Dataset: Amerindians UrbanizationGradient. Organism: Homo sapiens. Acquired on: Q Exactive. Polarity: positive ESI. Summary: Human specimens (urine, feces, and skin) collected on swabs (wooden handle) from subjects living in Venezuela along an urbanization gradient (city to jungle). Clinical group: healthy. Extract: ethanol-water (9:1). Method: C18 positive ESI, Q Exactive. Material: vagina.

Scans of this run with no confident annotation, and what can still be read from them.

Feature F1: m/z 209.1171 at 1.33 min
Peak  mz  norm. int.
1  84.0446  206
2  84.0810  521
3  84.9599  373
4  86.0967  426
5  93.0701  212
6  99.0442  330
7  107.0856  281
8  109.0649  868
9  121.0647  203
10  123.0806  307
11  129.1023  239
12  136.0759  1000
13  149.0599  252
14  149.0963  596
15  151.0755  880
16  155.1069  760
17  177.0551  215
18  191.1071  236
Mass differences fit H2O to 191.1071, C2H4O2 to 149.0963. By mass alone: 155.1069 C9H15O2+, 149.0963 C10H13O+, 107.0856 C8H11+, 93.0701 C7H9+, 86.0967 C5H12N+, 84.0810 C5H10N+.

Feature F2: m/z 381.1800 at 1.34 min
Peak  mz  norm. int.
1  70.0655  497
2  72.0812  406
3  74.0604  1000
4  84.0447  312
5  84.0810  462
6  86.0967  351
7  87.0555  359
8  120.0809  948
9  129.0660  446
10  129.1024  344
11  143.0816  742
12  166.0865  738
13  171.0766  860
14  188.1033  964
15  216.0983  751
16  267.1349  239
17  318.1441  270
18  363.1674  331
Candidate ion formulas, none certain: C14H29N4O6S+ 0.37. By mass alone: 171.0766 C7H11N2O3+, 143.0816 C6H11N2O2+, 129.0660 C5H9N2O2+, 120.0809 C8H10N+, 87.0555 C3H7N2O+, 86.0967 C5H12N+, 84.0810 C5H10N+, 84.0447 C4H6NO+, 74.0604 C3H8NO+, 72.0812 C4H10N+, 70.0655 C4H8N+.

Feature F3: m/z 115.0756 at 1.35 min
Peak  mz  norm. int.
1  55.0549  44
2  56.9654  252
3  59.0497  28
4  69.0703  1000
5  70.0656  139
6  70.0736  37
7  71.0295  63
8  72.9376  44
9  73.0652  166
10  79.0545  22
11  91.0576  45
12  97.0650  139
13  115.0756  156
Mass differences fit H2O to 97.0650, C2H2O to 73.0652, CH2O2 to 69.0703. By mass alone: 97.0650 C6H9O+, 73.0652 C4H9O+, 70.0656 C4H8N+, 69.0703 C5H9+.

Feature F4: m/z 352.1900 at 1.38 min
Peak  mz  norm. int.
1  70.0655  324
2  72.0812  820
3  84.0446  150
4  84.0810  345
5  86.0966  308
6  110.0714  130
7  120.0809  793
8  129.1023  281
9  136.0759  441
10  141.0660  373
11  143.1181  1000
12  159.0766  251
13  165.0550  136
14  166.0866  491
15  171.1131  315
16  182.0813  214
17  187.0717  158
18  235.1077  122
Candidate ion formulas, none certain: C14H30N3O5S+ 0.19. By mass alone: 159.0766 C6H11N2O3+, 141.0660 C6H9N2O2+, 120.0809 C8H10N+, 86.0966 C5H12N+, 84.0810 C5H10N+, 84.0446 C4H6NO+, 72.0812 C4H10N+, 70.0655 C4H8N+.

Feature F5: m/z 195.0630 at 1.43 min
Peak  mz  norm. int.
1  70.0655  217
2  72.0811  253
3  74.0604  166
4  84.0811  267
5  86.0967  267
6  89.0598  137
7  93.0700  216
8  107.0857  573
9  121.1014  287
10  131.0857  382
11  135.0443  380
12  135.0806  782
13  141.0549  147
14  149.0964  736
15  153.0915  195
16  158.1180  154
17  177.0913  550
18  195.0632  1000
By mass alone: 141.0549 C7H9O3+, 93.0700 C7H9+, 89.0598 C4H9O2+, 74.0604 C3H8NO+.

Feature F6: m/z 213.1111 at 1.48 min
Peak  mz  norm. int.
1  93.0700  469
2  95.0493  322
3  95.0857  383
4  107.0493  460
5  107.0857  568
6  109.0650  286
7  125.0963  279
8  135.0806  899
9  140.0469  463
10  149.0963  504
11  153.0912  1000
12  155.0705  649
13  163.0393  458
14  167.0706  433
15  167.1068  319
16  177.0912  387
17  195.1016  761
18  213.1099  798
Mass differences fit H2O to 195.1016, C2H6O to 167.0706, C2H4O2 to 153.0912, CH2O2 + H2O to 149.0963. By mass alone: 155.0705 C8H11O3+, 107.0857 C8H11+, 95.0857 C7H11+, 93.0700 C7H9+.

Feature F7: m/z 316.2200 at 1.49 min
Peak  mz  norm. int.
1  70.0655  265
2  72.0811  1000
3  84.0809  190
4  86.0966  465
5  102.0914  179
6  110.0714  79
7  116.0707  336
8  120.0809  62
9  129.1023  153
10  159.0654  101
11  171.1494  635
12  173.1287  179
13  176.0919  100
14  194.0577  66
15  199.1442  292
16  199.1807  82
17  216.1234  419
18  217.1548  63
By mass alone: 116.0707 C5H10NO2+, 86.0966 C5H12N+, 84.0809 C5H10N+, 72.0811 C4H10N+, 70.0655 C4H8N+.

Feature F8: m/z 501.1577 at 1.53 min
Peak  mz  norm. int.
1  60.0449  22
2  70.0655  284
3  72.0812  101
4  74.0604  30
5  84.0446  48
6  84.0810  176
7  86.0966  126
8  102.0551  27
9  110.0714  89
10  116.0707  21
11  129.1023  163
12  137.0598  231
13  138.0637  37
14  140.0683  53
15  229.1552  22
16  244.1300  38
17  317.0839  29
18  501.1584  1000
By mass alone: 116.0707 C5H10NO2+, 102.0551 C4H8NO2+, 86.0966 C5H12N+, 84.0810 C5H10N+, 84.0446 C4H6NO+, 74.0604 C3H8NO+, 72.0812 C4H10N+, 70.0655 C4H8N+, 60.0449 C2H6NO+.

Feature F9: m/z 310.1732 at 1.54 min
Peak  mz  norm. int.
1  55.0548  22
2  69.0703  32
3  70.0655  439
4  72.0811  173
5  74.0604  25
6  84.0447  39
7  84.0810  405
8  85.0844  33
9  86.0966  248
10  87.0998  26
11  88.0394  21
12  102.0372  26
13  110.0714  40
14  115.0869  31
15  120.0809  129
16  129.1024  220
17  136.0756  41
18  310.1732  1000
Ion formula probably C13H25N3NaO4+. (p = 0.51).
Peaks:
  310.1732 precursor
  136.0756 C8H10NO+ (C5H15N2NaO3 lost)
  129.1024 C6H13N2O+ (C7H12NNaO3 lost)
  120.0809 C8H10N+ (C5H15N2NaO4 lost)
  115.0869 C5H11N2O+ (C8H14NNaO3 lost)
  110.0714 C5H8N3+
  88.0394 C3H6NO2+
  86.0966 C5H12N+
  84.0810 C5H10N+
  84.0447 C4H6NO+
  74.0604 C3H8NO+
  72.0811 C4H10N+
  70.0655 C4H8N+
  69.0703 C5H9+
  55.0548 C4H7+

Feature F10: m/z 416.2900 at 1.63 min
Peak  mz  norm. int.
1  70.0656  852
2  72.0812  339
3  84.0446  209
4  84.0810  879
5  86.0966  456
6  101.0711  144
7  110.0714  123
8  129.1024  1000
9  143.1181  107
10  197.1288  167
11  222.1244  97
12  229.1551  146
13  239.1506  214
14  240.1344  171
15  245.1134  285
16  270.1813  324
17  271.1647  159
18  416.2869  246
Candidate ion formulas, none certain: C24H38N3O3+ 0.40. By mass alone: 143.1181 C7H15N2O+, 101.0711 C4H9N2O+, 86.0966 C5H12N+, 84.0810 C5H10N+, 84.0446 C4H6NO+, 72.0812 C4H10N+, 70.0656 C4H8N+.

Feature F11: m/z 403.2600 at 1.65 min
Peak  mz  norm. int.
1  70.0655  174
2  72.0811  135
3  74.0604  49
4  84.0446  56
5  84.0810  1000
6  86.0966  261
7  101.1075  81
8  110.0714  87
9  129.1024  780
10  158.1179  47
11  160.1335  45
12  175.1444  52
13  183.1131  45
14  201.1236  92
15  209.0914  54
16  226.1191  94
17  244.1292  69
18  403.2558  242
Candidate ion formulas, none certain: C23H35N2O4+ 0.65. If right, neutral C23H34N2O4, [M+H]+. Assuming C23H35N2O4+: fragment formulas: 209.0914 C10H13N2O3+, 201.1236 C9H17N2O3+, 183.1131 C9H15N2O2+, 175.1444 C8H19N2O2+, 160.1335 C8H18NO2+, 158.1179 C8H16NO2+, 129.1024 C6H13N2O+, 101.1075 C5H13N2+, 86.0966 C5H12N+, 84.0810 C5H10N+, 84.0446 C4H6NO+, 74.0604 C3H8NO+, 72.0811 C4H10N+, 70.0655 C4H8N+.

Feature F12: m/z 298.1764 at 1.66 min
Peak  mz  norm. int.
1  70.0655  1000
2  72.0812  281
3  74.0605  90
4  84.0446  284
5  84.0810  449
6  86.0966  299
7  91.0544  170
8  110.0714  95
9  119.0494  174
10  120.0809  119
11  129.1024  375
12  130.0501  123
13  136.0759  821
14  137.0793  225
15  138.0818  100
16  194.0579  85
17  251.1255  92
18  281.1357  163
Candidate ion formulas, none certain: C14H24N3O4+ 0.49. By mass alone: 130.0501 C5H8NO3+, 120.0809 C8H10N+, 91.0544 C7H7+, 86.0966 C5H12N+, 84.0810 C5H10N+, 84.0446 C4H6NO+, 74.0605 C3H8NO+, 72.0812 C4H10N+, 70.0655 C4H8N+.

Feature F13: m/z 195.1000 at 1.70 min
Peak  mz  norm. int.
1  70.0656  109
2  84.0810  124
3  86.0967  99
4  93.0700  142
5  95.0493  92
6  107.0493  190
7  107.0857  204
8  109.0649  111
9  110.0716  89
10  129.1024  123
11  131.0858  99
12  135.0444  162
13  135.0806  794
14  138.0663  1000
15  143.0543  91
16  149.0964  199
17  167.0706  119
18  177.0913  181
By mass alone: 149.0964 C10H13O+, 131.0858 C10H11+, 107.0857 C8H11+, 93.0700 C7H9+, 86.0967 C5H12N+, 84.0810 C5H10N+, 70.0656 C4H8N+.

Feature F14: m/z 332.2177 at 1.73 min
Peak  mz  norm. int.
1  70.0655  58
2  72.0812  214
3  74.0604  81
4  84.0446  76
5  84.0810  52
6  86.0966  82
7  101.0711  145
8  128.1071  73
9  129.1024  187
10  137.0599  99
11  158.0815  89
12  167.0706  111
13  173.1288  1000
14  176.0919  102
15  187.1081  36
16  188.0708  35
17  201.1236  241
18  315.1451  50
C15H30N3O5+; most likely C15H29N3O5 as [M+H]+. No structure assigned. (p = 0.94).
Peaks:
  201.1236 C9H17N2O3+ (C6H13NO2 lost)
  176.0919 C7H14NO4+ (C8H16N2O lost)
  173.1288 C8H17N2O2+ (C7H13NO3 lost)
  167.0706 C9H11O3+ (C6H19N3O2 lost)
  158.0815 C7H12NO3+ (C8H18N2O2 lost)
  137.0599 C8H9O2+ (C7H21N3O3 lost)
  129.1024 C6H13N2O+
  128.1071 C7H14NO+
  101.0711 C4H9N2O+
  86.0966 C5H12N+
  84.0810 C5H10N+
  84.0446 C4H6NO+
  74.0604 C3H8NO+
  72.0812 C4H10N+
  70.0655 C4H8N+
Candidates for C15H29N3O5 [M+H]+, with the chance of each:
  Thr-Val-Leu, CC(C)CC(NC(=O)C(NC(=O)C(N)C(C)O)C(C)C)C(=O)O: 20%
  Thr-Val-Ile, CCC(C)C(NC(=O)C(NC(=O)C(N)C(C)O)C(C)C)C(=O)O: 14%
  none of these: 66%

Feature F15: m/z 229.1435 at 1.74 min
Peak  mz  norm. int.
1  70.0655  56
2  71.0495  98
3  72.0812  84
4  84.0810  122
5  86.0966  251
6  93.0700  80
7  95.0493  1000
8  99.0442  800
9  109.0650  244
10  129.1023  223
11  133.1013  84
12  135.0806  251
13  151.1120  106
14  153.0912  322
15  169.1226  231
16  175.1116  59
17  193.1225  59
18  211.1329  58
Mass differences fit C2H4O2 to 169.1226. By mass alone: 151.1120 C10H15O+, 93.0700 C7H9+, 86.0966 C5H12N+, 84.0810 C5H10N+, 72.0812 C4H10N+, 71.0495 C4H7O+, 70.0655 C4H8N+.

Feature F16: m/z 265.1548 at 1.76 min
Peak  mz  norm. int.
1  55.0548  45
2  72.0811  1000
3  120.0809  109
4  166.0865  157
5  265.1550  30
Likely Valylphenylalanine, CC(C)C(N)C(=O)NC(Cc1ccccc1)C(=O)O or a close isomer (C14H20N2O3, [M+H]+). Class: Carboxylic acids and derivatives. (p = 0.77).
Peaks:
  265.1550 precursor
  166.0865 C9H12NO2+ (C5H9NO lost)
  120.0809 C8H10N+ (C6H11NO3 lost)
  72.0811 C4H10N+ (C10H11NO3 lost)
  55.0548 C4H7+
Candidates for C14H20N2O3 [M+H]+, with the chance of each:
  Valylphenylalanine, CC(C)C(N)C(=O)NC(Cc1ccccc1)C(=O)O: 77%
  none of these: 23%

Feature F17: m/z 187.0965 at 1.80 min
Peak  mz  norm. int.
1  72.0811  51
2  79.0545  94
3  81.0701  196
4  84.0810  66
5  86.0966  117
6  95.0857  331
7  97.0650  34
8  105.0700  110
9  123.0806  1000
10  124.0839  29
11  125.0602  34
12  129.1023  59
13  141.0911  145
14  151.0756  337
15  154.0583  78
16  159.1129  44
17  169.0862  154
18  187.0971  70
Mass differences fit H2O to 169.0862, 2 H2O to 151.0756, CH2O2 to 141.0911. By mass alone: 95.0857 C7H11+, 84.0810 C5H10N+, 81.0701 C6H9+, 79.0545 C6H7+.

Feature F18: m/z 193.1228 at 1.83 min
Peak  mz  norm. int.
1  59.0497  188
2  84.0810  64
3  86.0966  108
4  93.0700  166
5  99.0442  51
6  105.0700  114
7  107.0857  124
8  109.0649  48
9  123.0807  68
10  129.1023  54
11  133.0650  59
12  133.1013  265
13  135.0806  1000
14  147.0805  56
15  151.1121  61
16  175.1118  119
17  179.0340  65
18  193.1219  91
Mass differences fit H2O to 175.1118. By mass alone: 151.1121 C10H15O+, 107.0857 C8H11+, 105.0700 C8H9+, 93.0700 C7H9+, 86.0966 C5H12N+, 84.0810 C5H10N+, 59.0497 C3H7O+.

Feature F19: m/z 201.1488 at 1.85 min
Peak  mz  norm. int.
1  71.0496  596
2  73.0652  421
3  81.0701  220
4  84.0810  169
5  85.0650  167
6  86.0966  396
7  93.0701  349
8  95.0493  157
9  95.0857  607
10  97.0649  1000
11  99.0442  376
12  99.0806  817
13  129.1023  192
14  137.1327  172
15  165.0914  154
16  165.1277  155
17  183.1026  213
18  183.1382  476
Mass differences fit H2O to 183.1382, 2 H2O to 165.1277, CH2O2 + H2O to 137.1327. By mass alone: 137.1327 C10H17+, 95.0857 C7H11+, 85.0650 C5H9O+, 81.0701 C6H9+, 73.0652 C4H9O+, 71.0496 C4H7O+.

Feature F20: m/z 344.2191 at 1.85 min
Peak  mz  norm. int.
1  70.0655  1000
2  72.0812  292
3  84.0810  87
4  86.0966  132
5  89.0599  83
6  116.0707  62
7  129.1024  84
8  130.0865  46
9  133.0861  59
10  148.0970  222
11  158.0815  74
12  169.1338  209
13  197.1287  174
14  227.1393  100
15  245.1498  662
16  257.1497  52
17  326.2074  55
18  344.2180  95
Candidate ion formulas, none certain: C16H30N3O5+ 0.62. If right, neutral C16H29N3O5, [M+H]+. Assuming C16H30N3O5+: main product ions: 326.2074 C16H28N3O4+, 257.1497 C12H21N2O4+, 245.1498 C11H21N2O4+, 227.1393 C11H19N2O3+, 197.1287 C10H17N2O2+, 169.1338 C9H17N2O+, 158.0815 C7H12NO3+, 148.0970 C6H14NO3+, 130.0865 C6H12NO2+, 129.1024 C6H13N2O+, 116.0707 C5H10NO2+, 89.0599 C4H9O2+, 86.0966 C5H12N+, 84.0810 C5H10N+, 72.0812 C4H10N+, 70.0655 C4H8N+.

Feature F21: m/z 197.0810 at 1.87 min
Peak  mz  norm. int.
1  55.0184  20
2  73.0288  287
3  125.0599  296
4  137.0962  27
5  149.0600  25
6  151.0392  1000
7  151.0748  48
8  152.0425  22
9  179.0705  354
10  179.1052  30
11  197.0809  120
[M+H]+ of C10H12O4; best candidate, uncertain: beta-Hydroxypropiovanillone, COc1cc(C(=O)CCO)ccc1O. Class: Organooxygen compounds. (p = 0.57).
Peaks:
  197.0809 precursor
  179.0705 C10H11O3+ (H2O lost)
  151.0748 C9H11O2+ (CH2O2 lost)
  151.0392 C8H7O3+ (C2H6O lost)
  125.0599 C7H9O2+ (C3H4O2 lost)
  73.0288 C3H5O2+ (C7H8O2 lost)
Candidates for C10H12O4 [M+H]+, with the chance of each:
  beta-Hydroxypropiovanillone, COc1cc(C(=O)CCO)ccc1O: 57%
  3-hydroxy-1-(3-hydroxy-4-methoxyphenyl)propan-1-one, COc1ccc(C(=O)CCO)cc1O: 3%
  none of these: 40%

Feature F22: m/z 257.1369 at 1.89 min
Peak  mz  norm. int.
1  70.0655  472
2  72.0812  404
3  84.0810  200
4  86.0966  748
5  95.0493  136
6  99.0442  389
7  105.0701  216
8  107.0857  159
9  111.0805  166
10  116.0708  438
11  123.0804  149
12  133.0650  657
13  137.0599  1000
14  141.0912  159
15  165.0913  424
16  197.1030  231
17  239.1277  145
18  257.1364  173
Mass differences fit H2O to 239.1277. By mass alone: 107.0857 C8H11+, 105.0701 C8H9+, 86.0966 C5H12N+, 84.0810 C5H10N+, 72.0812 C4H10N+, 70.0655 C4H8N+.

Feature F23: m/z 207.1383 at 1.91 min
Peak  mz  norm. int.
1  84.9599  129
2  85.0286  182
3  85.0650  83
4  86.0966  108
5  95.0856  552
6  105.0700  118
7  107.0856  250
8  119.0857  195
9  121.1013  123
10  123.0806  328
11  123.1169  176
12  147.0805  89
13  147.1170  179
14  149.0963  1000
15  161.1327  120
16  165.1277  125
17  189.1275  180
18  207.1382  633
Mass differences fit H2O to 189.1275, C2H2O to 165.1277, CH2O2 to 161.1327, C2H4O2 to 147.1170. By mass alone: 161.1327 C12H17+, 149.0963 C10H13O+, 147.1170 C11H15+, 123.1169 C9H15+, 119.0857 C9H11+, 107.0856 C8H11+, 105.0700 C8H9+, 95.0856 C7H11+, 86.0966 C5H12N+, 85.0650 C5H9O+, 85.0286 C4H5O2+.

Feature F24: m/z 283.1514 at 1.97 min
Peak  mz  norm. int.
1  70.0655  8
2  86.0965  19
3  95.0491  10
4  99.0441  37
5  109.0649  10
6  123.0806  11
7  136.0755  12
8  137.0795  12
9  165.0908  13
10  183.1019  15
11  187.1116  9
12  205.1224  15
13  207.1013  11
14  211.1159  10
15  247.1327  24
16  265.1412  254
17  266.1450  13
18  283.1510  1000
Ion formula probably C13H24NaO5+. A better scan would help confirm this. (p = 0.82).
Peaks:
  283.1510 precursor
  265.1412 C13H22NaO4+ (H2O lost)
  205.1224 C13H17O2+ (H7NaO3 lost)
  183.1019 C10H15O3+ (C3H9NaO2 lost)
  165.0908 C10H13O2+ (C3H11NaO3 lost)
  109.0649 C7H9O+ (C6H15NaO4 lost)
  99.0441 C5H7O2+ (C8H17NaO3 lost)
  95.0491 C6H7O+ (C7H17NaO4 lost)

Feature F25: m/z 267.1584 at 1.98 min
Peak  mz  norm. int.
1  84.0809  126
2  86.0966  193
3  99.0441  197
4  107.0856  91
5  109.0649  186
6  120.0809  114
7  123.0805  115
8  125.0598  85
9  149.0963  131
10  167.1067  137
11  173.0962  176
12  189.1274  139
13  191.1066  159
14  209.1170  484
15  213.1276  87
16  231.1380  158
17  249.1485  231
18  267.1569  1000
Mass differences fit H2O to 249.1485, 2 H2O to 231.1380, 3 H2O to 213.1276. By mass alone: 120.0809 C8H10N+, 107.0856 C8H11+, 86.0966 C5H12N+, 84.0809 C5H10N+.
